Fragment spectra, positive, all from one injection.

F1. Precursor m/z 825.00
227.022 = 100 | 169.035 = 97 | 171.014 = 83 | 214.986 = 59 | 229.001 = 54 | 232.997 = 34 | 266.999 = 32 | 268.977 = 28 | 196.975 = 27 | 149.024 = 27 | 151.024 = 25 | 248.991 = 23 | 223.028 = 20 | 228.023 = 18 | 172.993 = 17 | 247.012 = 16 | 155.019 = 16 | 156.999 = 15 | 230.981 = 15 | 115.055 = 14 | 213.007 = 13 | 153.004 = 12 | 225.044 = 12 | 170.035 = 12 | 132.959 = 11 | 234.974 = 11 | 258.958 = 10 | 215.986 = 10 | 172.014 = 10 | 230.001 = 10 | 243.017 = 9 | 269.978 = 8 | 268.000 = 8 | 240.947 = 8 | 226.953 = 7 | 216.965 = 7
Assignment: By mass alone: 115.055 C9H7+. Formula: undetermined. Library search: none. RT = 14.6 min

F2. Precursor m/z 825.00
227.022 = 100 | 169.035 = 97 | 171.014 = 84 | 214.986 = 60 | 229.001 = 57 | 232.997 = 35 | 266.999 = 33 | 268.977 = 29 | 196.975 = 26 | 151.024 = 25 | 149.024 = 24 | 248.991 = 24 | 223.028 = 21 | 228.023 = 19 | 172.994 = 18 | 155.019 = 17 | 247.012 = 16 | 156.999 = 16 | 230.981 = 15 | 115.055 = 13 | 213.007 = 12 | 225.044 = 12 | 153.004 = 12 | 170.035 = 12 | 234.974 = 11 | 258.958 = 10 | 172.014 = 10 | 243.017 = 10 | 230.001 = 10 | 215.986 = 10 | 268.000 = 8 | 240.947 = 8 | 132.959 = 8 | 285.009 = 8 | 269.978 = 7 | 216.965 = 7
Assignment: By mass alone: 115.055 C9H7+. Formula: undetermined. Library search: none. RT = 14.5 min

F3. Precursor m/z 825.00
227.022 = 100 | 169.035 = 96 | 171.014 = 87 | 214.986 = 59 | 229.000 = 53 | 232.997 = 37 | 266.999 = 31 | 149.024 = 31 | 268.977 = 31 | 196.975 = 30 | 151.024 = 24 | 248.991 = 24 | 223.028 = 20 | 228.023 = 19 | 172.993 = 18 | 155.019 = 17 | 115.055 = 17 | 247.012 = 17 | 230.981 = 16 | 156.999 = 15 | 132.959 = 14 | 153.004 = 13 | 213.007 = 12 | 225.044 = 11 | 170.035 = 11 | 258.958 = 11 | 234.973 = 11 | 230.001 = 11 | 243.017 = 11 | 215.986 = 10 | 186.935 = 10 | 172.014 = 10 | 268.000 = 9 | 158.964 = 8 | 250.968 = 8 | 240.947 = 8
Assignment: By mass alone: 115.055 C9H7+. Formula: undetermined. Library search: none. RT = 14.6 min

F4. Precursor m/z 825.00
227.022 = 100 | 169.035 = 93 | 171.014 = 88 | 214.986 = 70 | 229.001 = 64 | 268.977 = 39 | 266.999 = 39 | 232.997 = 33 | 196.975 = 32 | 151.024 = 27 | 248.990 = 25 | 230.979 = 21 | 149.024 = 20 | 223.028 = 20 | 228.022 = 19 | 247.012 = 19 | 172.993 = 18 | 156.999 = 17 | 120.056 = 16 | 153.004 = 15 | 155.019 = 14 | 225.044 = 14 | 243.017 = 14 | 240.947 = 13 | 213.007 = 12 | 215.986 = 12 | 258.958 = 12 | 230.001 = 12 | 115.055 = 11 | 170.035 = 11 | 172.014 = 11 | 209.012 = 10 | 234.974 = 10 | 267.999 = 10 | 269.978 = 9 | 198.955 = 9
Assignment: By mass alone: 120.056 C6H6N3+, 115.055 C9H7+. Formula: undetermined. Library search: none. RT = 14.7 min

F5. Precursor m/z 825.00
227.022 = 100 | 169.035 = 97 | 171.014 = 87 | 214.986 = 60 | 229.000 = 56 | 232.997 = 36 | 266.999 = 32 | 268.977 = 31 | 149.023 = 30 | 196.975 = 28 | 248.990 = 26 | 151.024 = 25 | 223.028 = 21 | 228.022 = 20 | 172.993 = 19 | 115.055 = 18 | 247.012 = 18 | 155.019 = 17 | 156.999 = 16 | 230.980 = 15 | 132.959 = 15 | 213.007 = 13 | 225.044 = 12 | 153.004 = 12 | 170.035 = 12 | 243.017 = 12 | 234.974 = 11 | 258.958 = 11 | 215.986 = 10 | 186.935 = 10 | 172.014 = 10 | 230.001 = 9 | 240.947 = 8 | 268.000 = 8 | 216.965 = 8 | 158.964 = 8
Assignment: By mass alone: 115.055 C9H7+. Formula: undetermined. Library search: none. RT = 14.6 min

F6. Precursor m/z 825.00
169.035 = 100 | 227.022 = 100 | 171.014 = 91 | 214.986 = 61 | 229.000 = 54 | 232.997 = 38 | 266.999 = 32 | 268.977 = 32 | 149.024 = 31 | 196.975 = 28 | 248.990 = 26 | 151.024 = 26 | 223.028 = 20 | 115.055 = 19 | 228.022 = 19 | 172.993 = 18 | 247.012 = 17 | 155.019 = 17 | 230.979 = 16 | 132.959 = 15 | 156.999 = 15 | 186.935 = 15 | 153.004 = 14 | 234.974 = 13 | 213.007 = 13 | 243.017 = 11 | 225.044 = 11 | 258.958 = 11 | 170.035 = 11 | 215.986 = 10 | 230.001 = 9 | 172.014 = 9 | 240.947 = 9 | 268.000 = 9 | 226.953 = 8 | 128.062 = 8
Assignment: By mass alone: 115.055 C9H7+. Formula: undetermined. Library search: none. RT = 14.6 min

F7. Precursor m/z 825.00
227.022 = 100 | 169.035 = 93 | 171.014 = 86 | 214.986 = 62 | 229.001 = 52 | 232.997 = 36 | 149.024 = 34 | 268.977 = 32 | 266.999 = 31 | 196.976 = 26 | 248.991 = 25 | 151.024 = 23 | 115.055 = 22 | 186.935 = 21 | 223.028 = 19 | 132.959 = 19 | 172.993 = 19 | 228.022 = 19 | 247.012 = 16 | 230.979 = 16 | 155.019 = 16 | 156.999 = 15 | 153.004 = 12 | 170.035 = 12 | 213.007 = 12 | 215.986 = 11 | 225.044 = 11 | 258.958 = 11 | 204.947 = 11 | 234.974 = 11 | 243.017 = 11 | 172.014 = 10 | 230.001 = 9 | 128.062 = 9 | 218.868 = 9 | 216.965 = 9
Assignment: By mass alone: 115.055 C9H7+. Formula: undetermined. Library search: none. RT = 14.6 min

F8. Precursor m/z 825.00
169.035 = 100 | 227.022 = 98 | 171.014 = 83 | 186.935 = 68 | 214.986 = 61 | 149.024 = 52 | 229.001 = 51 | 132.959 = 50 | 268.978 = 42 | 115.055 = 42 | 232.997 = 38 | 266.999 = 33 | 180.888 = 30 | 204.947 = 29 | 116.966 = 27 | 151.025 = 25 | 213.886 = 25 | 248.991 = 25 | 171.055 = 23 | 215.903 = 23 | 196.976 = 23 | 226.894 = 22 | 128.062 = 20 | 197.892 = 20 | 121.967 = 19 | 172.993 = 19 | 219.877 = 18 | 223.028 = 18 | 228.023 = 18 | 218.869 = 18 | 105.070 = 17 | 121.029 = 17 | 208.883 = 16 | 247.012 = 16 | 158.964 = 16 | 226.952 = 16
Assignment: By mass alone: 115.055 C9H7+, 105.070 C8H9+. Formula: undetermined. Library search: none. RT = 14.6 min

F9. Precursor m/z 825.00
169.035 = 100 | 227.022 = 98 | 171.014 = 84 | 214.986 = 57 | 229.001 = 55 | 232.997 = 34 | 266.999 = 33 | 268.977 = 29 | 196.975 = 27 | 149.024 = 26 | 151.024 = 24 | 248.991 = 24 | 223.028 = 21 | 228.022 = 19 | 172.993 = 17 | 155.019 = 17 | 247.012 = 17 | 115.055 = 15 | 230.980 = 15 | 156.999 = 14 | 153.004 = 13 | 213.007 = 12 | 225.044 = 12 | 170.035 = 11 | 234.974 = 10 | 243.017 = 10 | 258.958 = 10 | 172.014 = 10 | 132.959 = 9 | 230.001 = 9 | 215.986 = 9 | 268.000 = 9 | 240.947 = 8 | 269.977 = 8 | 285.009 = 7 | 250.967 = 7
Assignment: By mass alone: 115.055 C9H7+. Formula: undetermined. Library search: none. RT = 14.6 min

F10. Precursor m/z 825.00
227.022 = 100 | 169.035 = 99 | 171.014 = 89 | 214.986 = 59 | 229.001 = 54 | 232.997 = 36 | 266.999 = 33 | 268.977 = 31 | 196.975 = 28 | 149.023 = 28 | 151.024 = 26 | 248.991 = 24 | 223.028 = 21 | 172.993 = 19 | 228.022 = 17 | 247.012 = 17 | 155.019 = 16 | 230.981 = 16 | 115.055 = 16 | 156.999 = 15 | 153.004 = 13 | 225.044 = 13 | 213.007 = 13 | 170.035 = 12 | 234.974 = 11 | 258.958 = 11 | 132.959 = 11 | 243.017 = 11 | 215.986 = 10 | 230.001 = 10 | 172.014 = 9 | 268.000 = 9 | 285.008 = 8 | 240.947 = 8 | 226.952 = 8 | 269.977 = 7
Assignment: By mass alone: 115.055 C9H7+. Formula: undetermined. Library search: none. RT = 14.6 min

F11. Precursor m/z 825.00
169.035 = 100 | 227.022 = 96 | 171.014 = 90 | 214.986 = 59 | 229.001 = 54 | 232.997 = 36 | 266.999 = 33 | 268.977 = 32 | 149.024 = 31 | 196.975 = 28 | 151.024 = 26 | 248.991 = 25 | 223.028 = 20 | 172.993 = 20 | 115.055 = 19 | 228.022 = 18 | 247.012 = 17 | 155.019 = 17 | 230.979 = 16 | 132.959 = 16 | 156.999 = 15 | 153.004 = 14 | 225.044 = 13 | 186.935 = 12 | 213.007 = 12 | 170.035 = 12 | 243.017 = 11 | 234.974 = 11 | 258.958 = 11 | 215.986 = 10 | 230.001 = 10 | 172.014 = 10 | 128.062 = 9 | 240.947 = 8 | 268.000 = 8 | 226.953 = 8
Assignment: By mass alone: 115.055 C9H7+. Formula: undetermined. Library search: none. RT = 14.6 min

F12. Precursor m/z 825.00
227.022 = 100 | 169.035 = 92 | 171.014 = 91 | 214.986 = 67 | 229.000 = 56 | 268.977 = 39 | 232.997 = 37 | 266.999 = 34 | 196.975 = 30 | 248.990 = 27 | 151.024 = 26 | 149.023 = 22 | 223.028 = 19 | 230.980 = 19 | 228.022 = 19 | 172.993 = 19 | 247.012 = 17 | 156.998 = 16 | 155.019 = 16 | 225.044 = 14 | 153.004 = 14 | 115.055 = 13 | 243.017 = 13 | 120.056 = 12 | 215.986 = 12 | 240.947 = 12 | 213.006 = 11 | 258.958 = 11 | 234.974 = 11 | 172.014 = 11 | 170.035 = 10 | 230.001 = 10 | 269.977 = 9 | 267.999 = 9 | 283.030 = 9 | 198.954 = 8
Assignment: By mass alone: 120.056 C6H6N3+, 115.055 C9H7+. Formula: undetermined. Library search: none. RT = 14.6 min

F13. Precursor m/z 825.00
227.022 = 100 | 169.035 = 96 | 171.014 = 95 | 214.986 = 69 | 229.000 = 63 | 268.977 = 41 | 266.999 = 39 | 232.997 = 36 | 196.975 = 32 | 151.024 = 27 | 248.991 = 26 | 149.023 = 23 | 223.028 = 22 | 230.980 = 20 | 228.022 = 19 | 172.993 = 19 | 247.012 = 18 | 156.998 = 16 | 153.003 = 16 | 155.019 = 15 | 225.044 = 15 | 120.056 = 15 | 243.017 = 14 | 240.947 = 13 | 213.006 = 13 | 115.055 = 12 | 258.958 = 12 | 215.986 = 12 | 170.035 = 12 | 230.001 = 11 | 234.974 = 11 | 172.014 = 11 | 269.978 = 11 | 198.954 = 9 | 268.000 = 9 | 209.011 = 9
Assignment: By mass alone: 120.056 C6H6N3+, 115.055 C9H7+. Formula: undetermined. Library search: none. RT = 14.7 min

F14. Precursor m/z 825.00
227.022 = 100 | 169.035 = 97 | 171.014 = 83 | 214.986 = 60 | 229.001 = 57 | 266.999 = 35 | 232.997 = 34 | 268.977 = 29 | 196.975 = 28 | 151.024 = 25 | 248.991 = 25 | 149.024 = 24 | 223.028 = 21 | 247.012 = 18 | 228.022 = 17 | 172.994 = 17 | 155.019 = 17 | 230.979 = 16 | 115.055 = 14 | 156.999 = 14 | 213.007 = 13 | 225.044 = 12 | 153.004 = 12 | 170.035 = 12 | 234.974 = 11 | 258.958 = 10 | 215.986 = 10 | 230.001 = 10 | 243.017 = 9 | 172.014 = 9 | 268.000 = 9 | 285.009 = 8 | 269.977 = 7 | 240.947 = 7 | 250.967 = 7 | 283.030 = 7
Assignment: By mass alone: 115.055 C9H7+. Formula: undetermined. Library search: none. RT = 14.5 min

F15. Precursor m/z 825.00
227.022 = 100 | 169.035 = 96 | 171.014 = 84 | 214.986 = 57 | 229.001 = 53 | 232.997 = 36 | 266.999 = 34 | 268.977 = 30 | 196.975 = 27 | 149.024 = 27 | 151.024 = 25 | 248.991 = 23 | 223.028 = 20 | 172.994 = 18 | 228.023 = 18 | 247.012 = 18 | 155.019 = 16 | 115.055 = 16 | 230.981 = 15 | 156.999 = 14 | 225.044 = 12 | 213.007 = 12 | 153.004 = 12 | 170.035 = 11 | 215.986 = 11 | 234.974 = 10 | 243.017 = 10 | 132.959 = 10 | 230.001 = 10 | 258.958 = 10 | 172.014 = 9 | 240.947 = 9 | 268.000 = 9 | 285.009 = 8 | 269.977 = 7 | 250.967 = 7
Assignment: By mass alone: 115.055 C9H7+. Formula: undetermined. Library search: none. RT = 14.6 min

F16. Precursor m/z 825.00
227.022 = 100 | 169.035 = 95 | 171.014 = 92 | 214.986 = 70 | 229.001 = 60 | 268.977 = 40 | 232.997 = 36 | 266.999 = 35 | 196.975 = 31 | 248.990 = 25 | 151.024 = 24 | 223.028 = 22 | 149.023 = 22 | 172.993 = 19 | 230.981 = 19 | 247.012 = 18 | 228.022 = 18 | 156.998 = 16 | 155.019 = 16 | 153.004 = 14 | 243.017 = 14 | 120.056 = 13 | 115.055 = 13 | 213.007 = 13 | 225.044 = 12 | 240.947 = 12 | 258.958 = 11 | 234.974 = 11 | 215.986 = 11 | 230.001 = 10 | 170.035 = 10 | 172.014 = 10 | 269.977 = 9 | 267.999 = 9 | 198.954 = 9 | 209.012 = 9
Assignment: By mass alone: 120.056 C6H6N3+, 115.055 C9H7+. Formula: undetermined. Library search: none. RT = 14.7 min

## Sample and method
Instrument: Q Exactive HF
Preparation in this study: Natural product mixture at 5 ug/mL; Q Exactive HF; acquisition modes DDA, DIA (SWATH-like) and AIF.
This injection: material: mixture of natural product standards; run type: standard; method: all-ion fragmentation (AIF), Q Exactive HF; dose: 5 ug/mL
Title: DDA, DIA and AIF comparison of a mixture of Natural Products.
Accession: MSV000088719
